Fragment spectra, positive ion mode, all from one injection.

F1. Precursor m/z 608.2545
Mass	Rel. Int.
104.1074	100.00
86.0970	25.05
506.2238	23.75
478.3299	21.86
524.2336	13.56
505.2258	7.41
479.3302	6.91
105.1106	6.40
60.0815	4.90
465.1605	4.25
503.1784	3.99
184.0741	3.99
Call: Low-mass fragments fit 104.1074 C5H14NO+, 86.0970 C5H12N+. Often a marker: 104.1074 (choline); isomers are possible. It comes off at 23.6 min.

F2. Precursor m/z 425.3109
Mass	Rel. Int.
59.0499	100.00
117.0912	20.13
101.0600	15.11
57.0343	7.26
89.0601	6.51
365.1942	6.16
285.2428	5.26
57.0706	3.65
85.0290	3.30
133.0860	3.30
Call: Likely PPG (7), CC(O)COC(C)COC(C)COC(C)COC(C)COC(C)COC(C)CO (C21H44O8, [M+H]+). Likely class: Organooxygen compounds. Confidence 0.71. It comes off at 23.6 min.
Ranked candidates for C21H44O8 [M+H]+: PPG (7), CC(O)COC(C)COC(C)COC(C)COC(C)COC(C)COC(C)CO (71%) | none of these (29%)
Peak assignments: 117.0912: C6H13O2+ | 101.0600: C5H9O2+ | 89.0601: C4H9O2+ from *COC(C)CO | 59.0499: C3H7O+ | 57.0343: C3H5O+

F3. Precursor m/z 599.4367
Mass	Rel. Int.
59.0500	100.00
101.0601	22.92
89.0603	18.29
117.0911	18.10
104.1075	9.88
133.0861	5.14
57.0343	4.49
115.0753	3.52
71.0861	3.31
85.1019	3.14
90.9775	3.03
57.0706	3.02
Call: [M+H]+ of C30H62O11; a weak lead is CC(O)COC(C)COC(C)COC(C)COC(C)COCC(C)OCC(C)OCC(C)OCC(C)OCC(C)O or something close to it. Likely class: Organooxygen compounds. Confidence 0.52. It comes off at 23.6 min.
Ranked candidates for C30H62O11 [M+H]+: PPG (10), CC(O)COC(C)COC(C)COC(C)COC(C)COC(C)COC(C)COC(C)COC(C)COC(C)CO (30%) | CC(O)COC(C)COC(C)COC(C)COC(C)COCC(C)OCC(C)OCC(C)OCC(C)OCC(C)O (13%) | none of these (57%)
Peak assignments: 133.0861: C6H13O3+ | 117.0911: C6H13O2+ | 101.0601: C5H9O2+ | 89.0603: C4H9O2+ | 59.0500: C3H7O+ | 57.0343: C3H5O+

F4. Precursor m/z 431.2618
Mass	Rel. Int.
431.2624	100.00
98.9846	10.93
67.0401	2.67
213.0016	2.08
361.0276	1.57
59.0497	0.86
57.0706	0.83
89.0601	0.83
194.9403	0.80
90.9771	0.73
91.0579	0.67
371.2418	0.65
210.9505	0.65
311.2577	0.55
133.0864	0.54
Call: Likely formula C20H40O8 ([M+Na]+, ion C20H40NaO8+). Another ion of the same compound would help confirm this. Confidence 0.84. It comes off at 23.5 min.
Peak assignments: 431.2624: C20H40NaO8+ (precursor) | 371.2418: C18H36NaO6+ loss of C2H4O2 | 311.2577: C17H36NaO3+ | 133.0864: C6H13O3+ | 89.0601: C4H9O2+ | 59.0497: C3H7O+ | 57.0706: C4H9+

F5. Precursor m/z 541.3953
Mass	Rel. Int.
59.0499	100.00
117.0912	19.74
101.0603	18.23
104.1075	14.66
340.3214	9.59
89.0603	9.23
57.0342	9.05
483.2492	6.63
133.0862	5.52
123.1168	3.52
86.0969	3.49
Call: Tentatively PPG (9), CC(O)COC(C)COC(C)COC(C)COC(C)COC(C)COC(C)COC(C)COC(C)CO (C27H56O10, [M+H]+). Confidence 0.63. It comes off at 23.6 min.
Ranked candidates for C27H56O10 [M+H]+: PPG (9), CC(O)COC(C)COC(C)COC(C)COC(C)COC(C)COC(C)COC(C)COC(C)CO (63%) | none of these (37%)
Peak assignments: 133.0862: C6H13O3+ | 117.0912: C6H13O2+ | 101.0603: C5H9O2+ | 89.0603: C4H9O2+ | 59.0499: C3H7O+ | 57.0342: C3H5O+

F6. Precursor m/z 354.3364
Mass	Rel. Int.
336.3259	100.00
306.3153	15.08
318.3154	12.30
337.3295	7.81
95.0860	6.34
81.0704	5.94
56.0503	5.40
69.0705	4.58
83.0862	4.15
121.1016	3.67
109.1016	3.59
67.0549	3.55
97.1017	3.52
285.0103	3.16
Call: Likely formula C22H43NO2 ([M+H]+, ion C22H44NO2+). It comes off at 23.5 min.

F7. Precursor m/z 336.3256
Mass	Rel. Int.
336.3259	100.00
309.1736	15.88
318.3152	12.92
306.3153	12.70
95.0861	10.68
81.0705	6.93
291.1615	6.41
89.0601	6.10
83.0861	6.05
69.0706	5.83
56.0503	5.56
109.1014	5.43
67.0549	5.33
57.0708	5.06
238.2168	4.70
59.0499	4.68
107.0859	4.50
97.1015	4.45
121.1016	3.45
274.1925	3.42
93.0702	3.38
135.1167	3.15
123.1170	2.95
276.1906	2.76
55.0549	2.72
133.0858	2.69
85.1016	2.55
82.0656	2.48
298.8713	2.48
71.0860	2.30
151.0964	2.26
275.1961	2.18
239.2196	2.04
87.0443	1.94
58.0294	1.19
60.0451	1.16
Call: Best ion formula, uncertain: C22H42NO+. Confidence 0.81. It comes off at 23.5 min.
Peak assignments: 336.3259: C22H42NO+ (precursor) | 238.2168: C15H28NO+ loss of C7H14 | 135.1167: C10H15+ | 123.1170: C9H15+ | 121.1016: C9H13+ | 109.1014: C8H13+ | 107.0859: C8H11+ | 97.1015: C7H13+ | 95.0861: C7H11+ | 93.0702: C7H9+ | 85.1016: C6H13+ | 83.0861: C6H11+ | 82.0656: C5H8N+ | 81.0705: C6H9+ | 71.0860: C5H11+ | 69.0706: C5H9+ | 67.0549: C5H7+ | 60.0451: C2H6NO+ | 59.0499: C3H7O+ | 58.0294: C2H4NO+ | 57.0708: C4H9+ | 56.0503: C3H6N+ | 55.0549: C4H7+

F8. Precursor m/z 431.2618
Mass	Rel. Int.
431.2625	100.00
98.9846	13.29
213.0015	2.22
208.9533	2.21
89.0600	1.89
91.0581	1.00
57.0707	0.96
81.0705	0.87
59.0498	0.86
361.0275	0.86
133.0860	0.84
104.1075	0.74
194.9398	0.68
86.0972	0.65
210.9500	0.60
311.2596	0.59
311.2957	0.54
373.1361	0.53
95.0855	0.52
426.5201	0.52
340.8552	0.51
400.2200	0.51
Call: Likely formula C20H40O8 ([M+Na]+, ion C20H40NaO8+). Another ion of the same compound would help confirm this. Confidence 0.79. It comes off at 23.6 min.
Peak assignments: 431.2625: C20H40NaO8+ (precursor) | 311.2596: C19H35O3+ | 133.0860: C6H13O3+ | 89.0600: C4H9O2+ | 81.0705: C6H9+ | 59.0498: C3H7O+ | 57.0707: C4H9+

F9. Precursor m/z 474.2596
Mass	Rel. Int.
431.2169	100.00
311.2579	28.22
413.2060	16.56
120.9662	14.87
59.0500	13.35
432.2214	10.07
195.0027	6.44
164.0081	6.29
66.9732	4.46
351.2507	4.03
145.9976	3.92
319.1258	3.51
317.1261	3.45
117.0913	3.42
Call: A weak lead: LPE 16:1, C21H42NO7P, [M+Na]+. Confidence 0.52. It comes off at 23.6 min.
Peak assignments: 431.2169: C19H37NaO7P+ loss of C2H5N | 351.2507: C19H36NaO4+ | 195.0027: C3H9NaO6P+ | 164.0081: C2H8NNaO4P+ | 59.0500: C3H7O+

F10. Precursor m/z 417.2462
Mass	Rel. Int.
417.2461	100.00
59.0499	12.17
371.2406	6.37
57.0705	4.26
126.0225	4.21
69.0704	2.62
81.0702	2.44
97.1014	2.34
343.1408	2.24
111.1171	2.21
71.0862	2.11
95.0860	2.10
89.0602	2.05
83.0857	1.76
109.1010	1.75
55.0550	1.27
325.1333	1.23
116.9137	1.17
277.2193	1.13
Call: Low-mass fragments fit 111.1171 C8H15+, 109.1010 C8H13+, 97.1014 C7H13+, 95.0860 C7H11+, 89.0602 C4H9O2+, 83.0857 C6H11+, 81.0702 C6H9+, 71.0862 C5H11+, 69.0704 C5H9+, 57.0705 C4H9+. Often a marker: 89.0602 (polyethylene glycol unit); isomers are possible. It comes off at 23.5 min.

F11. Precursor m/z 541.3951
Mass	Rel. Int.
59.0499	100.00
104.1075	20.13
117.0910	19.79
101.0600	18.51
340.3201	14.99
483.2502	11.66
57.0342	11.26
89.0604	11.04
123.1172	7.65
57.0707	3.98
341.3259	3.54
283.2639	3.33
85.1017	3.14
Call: Tentatively PPG (9), CC(O)COC(C)COC(C)COC(C)COC(C)COC(C)COC(C)COC(C)COC(C)CO (C27H56O10, [M+H]+). Likely class: Organooxygen compounds. Confidence 0.64. It comes off at 23.6 min.
Ranked candidates for C27H56O10 [M+H]+: PPG (9), CC(O)COC(C)COC(C)COC(C)COC(C)COC(C)COC(C)COC(C)COC(C)CO (64%) | none of these (36%)
Peak assignments: 123.1172: C9H15+ | 117.0910: C6H13O2+ | 101.0600: C5H9O2+ | 89.0604: C4H9O2+ | 59.0499: C3H7O+ | 57.0342: C3H5O+

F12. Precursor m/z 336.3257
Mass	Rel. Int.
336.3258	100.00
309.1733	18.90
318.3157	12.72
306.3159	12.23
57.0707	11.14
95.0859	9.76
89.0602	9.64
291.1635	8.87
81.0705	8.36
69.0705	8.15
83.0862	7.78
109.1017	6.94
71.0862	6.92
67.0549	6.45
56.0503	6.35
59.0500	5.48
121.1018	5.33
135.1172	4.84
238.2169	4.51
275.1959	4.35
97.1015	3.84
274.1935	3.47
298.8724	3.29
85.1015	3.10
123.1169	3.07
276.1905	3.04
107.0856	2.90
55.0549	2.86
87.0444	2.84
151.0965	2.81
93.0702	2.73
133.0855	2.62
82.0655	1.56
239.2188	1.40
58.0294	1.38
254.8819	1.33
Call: Best ion formula, uncertain: C22H42NO+. Confidence 0.81. It comes off at 23.6 min.
Peak assignments: 336.3258: C22H42NO+ (precursor) | 318.3157: C22H40N+ loss of H2O | 306.3159: C21H40N+ loss of CH2O | 238.2169: C15H28NO+ loss of C7H14 | 135.1172: C10H15+ | 123.1169: C9H15+ | 121.1018: C9H13+ | 109.1017: C8H13+ | 107.0856: C8H11+ | 97.1015: C7H13+ | 95.0859: C7H11+ | 93.0702: C7H9+ | 85.1015: C6H13+ | 83.0862: C6H11+ | 82.0655: C5H8N+ | 81.0705: C6H9+ | 71.0862: C5H11+ | 69.0705: C5H9+ | 67.0549: C5H7+ | 59.0500: C3H7O+ | 58.0294: C2H4NO+ | 57.0707: C4H9+ | 56.0503: C3H6N+ | 55.0549: C4H7+

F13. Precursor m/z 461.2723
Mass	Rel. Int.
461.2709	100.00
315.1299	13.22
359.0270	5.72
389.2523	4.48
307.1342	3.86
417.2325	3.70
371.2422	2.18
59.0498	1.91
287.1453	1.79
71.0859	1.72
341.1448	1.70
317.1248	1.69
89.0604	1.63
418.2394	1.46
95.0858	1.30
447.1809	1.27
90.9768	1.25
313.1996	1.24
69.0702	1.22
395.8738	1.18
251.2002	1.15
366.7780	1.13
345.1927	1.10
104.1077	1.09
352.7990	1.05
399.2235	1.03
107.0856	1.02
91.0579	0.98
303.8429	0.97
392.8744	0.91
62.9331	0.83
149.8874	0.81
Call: Best ion formula, uncertain: C21H42NaO9+. This scan alone may not settle the call. It comes off at 23.6 min.

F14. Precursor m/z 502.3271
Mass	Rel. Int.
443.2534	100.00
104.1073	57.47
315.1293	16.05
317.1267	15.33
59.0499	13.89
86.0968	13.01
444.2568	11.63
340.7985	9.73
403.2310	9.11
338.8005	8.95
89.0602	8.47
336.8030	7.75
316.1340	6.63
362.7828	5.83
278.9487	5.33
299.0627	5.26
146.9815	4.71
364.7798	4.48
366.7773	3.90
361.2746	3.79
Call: Likely formula C24H50NO6P ([M+Na]+, ion C24H50NNaO6P+). Likely class: Glycerophospholipids. Confidence 0.93. It comes off at 23.5 min.
Peak assignments: 443.2534: C21H41NaO6P+ loss of C3H9N | 146.9815: C2H5NaO4P+ | 104.1073: C5H14NO+ | 86.0968: C5H12N+ | 59.0499: C3H7O+

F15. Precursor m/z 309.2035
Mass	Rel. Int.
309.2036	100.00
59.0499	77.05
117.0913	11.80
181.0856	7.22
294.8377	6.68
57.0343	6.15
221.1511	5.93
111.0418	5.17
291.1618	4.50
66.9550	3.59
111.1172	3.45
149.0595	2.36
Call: Tentatively 2,2,4-Trimethyl-1,3-pentadienol diisobutyrate, CC(C)C(=O)OCC(C)(C)C(OC(=O)C(C)C)C(C)C (C16H30O4, [M+Na]+). Confidence 0.52. It comes off at 23.6 min.
Ranked candidates for C16H30O4 [M+Na]+: 2,2,4-Trimethyl-1,3-pentadienol diisobutyrate, CC(C)C(=O)OCC(C)(C)C(OC(=O)C(C)C)C(C)C (52%) | none of these (48%)
Peak assignments: 309.2036: C16H30NaO4+ (precursor) | 221.1511: C12H22NaO2+ loss of C4H8O2 | 117.0913: C6H13O2+ | 111.1172: C8H15+ | 111.0418: C4H8NaO2+ | 59.0499: C3H7O+ | 57.0343: C3H5O+

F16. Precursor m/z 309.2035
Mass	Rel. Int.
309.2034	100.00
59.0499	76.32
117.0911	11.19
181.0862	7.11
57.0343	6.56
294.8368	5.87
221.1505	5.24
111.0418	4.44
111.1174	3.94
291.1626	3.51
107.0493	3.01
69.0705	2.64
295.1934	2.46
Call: Tentatively 2,2,4-Trimethyl-1,3-pentadienol diisobutyrate, CC(C)C(=O)OCC(C)(C)C(OC(=O)C(C)C)C(C)C (C16H30O4, [M+Na]+). Confidence 0.52. It comes off at 23.5 min.
Ranked candidates for C16H30O4 [M+Na]+: 2,2,4-Trimethyl-1,3-pentadienol diisobutyrate, CC(C)C(=O)OCC(C)(C)C(OC(=O)C(C)C)C(C)C (52%) | none of these (48%)
Peak assignments: 309.2034: C16H30NaO4+ (precursor) | 117.0911: C6H13O2+ | 111.1174: C8H15+ | 111.0418: C4H8NaO2+ | 59.0499: C3H7O+ | 57.0343: C3H5O+

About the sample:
Organism or sample type: Bathymodiolus puteoserpentis
Acquired on: Q Exactive
Preparation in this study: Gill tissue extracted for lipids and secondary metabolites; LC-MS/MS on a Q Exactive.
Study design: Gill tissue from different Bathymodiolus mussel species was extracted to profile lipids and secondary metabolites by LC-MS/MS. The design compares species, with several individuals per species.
Material: gill tissue
Title: Bathymodiolus comp
Keywords: metabolomics
